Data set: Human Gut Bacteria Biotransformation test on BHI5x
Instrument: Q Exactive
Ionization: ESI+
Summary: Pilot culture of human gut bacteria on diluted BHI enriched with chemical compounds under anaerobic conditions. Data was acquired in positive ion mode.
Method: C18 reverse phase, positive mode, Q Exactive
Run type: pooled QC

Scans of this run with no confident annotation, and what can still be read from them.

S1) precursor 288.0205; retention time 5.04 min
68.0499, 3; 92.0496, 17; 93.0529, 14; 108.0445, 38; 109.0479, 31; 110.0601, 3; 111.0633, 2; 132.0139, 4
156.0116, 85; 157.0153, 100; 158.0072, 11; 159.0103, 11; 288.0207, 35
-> Tentatively Cc1onc(NS(=O)(=O)c2ccc(N)cc2)c1Cl (C10H10ClN3O3S, [M+H]+). Confidence 0.66.
Structure candidates for C10H10ClN3O3S [M+H]+, most likely first: Cc1onc(NS(=O)(=O)c2ccc(N)cc2)c1Cl: 0.66; other: 0.34
Assigned peaks: 288.0207 precursor; 159.0103 C6H7O3S+; 156.0116 C6H6NO2S+; 108.0445 C6H6NO+; 92.0496 C6H6N+

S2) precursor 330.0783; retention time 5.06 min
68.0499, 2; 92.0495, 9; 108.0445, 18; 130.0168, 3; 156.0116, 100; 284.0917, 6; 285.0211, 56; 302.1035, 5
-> Mass differences fit C2H7N to 285.0211. Formula: undetermined. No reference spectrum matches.

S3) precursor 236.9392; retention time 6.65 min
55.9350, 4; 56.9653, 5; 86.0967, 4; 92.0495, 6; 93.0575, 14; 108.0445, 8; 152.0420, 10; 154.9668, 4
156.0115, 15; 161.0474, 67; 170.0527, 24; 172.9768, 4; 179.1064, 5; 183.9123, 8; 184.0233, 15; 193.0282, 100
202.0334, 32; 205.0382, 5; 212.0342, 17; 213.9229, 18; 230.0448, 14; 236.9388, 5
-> Formula: undetermined. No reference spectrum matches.

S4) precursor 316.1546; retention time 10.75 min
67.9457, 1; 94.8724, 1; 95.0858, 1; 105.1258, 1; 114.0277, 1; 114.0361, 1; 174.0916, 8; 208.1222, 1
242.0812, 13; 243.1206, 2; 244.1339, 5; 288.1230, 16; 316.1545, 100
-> Ion C18H22NO4+, likely [M+H]+ of C18H21NO4; structure open. Confidence 0.83.
Assigned peaks: 316.1545 precursor; 288.1230 C16H18NO4+ loss of C2H4; 244.1339 C15H18NO2+ loss of C3H4O2; 242.0812 C14H12NO3+ loss of C4H10O; 174.0916 C11H12NO+; 95.0858 C7H11+

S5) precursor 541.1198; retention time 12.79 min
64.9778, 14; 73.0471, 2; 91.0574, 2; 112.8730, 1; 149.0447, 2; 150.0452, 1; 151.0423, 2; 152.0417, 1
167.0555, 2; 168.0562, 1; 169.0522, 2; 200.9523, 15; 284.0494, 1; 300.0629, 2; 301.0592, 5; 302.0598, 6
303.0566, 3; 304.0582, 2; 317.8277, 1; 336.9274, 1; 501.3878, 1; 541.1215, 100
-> Formula: undetermined. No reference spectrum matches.
